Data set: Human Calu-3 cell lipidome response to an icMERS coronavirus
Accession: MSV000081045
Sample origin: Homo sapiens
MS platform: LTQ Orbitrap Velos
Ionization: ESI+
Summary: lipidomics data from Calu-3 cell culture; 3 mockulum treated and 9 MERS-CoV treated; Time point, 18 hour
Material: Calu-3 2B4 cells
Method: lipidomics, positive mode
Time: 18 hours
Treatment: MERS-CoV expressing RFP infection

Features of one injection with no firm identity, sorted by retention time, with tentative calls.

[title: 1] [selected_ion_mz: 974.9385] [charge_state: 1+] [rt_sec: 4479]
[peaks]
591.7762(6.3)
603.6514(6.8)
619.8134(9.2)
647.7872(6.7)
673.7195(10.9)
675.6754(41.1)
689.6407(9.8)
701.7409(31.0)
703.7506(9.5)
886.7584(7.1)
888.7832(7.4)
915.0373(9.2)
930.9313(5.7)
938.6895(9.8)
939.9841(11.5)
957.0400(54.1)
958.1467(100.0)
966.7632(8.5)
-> Tentative composition C63H124NO5+. A better scan would help confirm this.

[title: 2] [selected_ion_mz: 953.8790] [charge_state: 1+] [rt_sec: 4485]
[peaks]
97.1006(0.5) = C7H13+
647.6310(0.6)
649.6473(1.5) = C43H85O3+
650.6511(0.6)
669.6130(0.6) = C43H82NaO3+
671.6290(1.0)
675.6615(1.2)
697.6435(1.0) = C45H86NaO3+
953.8826(100.0) = C61H118NaO5+ precursor
-> Tentative composition C61H118NaO5+.

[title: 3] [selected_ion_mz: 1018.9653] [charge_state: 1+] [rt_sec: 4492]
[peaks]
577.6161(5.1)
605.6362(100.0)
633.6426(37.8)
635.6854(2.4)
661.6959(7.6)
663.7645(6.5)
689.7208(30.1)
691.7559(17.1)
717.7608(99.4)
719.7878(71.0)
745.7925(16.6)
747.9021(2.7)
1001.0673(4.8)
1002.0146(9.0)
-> Tentative composition C65H128NO6+.

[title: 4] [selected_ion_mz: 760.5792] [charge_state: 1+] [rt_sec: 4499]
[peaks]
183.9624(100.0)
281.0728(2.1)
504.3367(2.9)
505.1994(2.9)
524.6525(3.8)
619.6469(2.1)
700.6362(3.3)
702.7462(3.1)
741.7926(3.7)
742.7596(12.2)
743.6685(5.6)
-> Composition C42H83NO8P+; not identified further. A better scan would help confirm this.

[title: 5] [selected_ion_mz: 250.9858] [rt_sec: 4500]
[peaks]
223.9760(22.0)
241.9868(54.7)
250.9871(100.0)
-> Reads as inorganic or metal-containing ion.

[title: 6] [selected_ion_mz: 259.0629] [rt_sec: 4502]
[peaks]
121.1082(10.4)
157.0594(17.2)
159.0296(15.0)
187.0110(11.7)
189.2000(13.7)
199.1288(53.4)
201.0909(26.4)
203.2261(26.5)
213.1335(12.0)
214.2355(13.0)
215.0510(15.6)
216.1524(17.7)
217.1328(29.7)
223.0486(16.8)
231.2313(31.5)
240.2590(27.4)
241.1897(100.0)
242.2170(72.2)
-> Formula: undetermined. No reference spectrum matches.

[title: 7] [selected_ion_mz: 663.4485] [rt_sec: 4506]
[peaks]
356.3875(3.3)
439.2018(5.8) = C26H32O4P+
495.2639(80.3) = C30H40O4P+
551.3259(100.0) = C34H48O4P+
607.3883(46.3) = C38H56O4P+
663.4507(7.2) = C42H64O4P+ precursor
-> [M+H]+ of C42H63O4P; best candidate, uncertain: Tris(2,4-di-tert-butylphenyl)phosphate, CC(C)(C)c1ccc(OP(=O)(Oc2ccc(C(C)(C)C)cc2C(C)(C)C)Oc2ccc(C(C)(C)C)cc2C(C)(C)C)c(C(C)(C)C)c1. Likely class: Organic phosphoric acids and derivatives.
Possible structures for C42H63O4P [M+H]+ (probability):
  Tris(2,4-di-tert-butylphenyl)phosphate, CC(C)(C)c1ccc(OP(=O)(Oc2ccc(C(C)(C)C)cc2C(C)(C)C)Oc2ccc(C(C)(C)C)cc2C(C)(C)C)c(C(C)(C)C)c1 (54%)
  tris(3,5-ditert-butylphenyl) phosphate, CC(C)(C)c1cc(OP(=O)(Oc2cc(C(C)(C)C)cc(C(C)(C)C)c2)Oc2cc(C(C)(C)C)cc(C(C)(C)C)c2)cc(C(C)(C)C)c1 (4%)
  something else (42%)

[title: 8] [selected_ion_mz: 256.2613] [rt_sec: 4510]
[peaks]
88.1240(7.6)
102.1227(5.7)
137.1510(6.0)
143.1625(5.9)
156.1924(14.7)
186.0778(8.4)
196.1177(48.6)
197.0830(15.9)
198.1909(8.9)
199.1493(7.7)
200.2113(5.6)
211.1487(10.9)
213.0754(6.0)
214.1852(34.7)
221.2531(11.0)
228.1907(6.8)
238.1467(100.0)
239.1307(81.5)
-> Tentative composition C16H34NO+. Much of the strong signal is not assigned to this ion.

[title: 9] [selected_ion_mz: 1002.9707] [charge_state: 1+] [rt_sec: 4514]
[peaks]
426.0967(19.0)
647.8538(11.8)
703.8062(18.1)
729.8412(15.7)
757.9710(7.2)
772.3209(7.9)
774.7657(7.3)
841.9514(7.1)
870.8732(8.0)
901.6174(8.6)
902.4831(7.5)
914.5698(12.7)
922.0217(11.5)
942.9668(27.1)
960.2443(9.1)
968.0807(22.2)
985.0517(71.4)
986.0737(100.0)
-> Tentative composition C65H128NO5+. A better scan would help confirm this.

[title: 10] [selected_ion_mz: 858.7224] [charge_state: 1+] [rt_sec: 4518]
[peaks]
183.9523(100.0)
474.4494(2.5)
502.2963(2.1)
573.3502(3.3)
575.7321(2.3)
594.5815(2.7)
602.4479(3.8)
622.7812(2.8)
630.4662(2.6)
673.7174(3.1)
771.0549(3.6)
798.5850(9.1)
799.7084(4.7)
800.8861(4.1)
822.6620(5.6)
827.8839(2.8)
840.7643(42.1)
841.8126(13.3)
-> Tentative composition C50H101NO7P+. A better scan would help confirm this.

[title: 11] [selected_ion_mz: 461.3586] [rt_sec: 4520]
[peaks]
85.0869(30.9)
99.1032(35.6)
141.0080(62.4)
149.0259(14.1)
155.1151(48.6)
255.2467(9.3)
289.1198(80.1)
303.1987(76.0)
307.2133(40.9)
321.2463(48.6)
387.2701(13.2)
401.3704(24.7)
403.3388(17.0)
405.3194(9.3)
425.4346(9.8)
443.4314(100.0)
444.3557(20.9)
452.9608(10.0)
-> Composition C29H49O4+; not identified further. A better scan would help confirm this. Much of the strong signal is not assigned to this ion.

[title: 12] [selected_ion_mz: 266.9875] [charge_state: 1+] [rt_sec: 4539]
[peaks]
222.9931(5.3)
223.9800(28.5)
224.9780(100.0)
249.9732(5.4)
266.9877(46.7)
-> Reads as inorganic or metal-containing ion.

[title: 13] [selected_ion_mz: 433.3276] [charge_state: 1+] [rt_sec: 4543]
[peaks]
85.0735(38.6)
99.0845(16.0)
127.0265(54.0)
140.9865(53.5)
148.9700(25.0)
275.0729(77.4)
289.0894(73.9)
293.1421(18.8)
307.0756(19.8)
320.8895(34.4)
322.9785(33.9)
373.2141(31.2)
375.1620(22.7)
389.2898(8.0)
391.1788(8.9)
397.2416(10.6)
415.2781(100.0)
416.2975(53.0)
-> Tentative composition C27H45O4+. A better scan would help confirm this. Much of the strong signal is not assigned to this ion.

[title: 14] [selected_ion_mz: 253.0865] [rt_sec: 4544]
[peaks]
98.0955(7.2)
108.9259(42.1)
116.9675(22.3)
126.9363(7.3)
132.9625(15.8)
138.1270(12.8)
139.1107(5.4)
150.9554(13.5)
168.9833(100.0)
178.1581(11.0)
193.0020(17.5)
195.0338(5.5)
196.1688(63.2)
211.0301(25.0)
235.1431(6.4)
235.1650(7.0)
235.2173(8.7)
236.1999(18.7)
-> Formula: undetermined. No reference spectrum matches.

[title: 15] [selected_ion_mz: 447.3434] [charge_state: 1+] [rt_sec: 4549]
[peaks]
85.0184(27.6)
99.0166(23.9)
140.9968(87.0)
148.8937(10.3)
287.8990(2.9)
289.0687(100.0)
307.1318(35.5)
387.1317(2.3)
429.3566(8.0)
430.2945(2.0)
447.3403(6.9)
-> Tentative composition C28H47O4+. A better scan would help confirm this. Much of the strong signal is not assigned to this ion.
